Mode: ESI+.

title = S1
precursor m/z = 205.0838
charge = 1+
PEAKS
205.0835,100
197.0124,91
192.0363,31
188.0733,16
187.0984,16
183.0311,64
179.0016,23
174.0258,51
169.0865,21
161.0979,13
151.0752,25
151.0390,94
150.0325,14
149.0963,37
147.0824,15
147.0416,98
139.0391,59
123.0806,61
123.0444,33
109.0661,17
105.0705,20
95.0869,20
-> Fragment formulas: 147.0416 C7H8NaO2+, 139.0391 C7H7O3+. C10H14NaO3+; most likely C10H14O3 as [M+Na]+. No structure assigned. tR 85 s.

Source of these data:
Organism listed for the study: Bike
MS platform: Q Exactive
Preparation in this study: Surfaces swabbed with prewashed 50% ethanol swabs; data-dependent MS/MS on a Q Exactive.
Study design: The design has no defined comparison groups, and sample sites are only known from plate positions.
This injection: setting: bike and helmet surfaces; extract: 50% ethanol swab; material: swab of bike, helmet or lock surface
Dataset: Wide MS Course Human Habitat Group 1
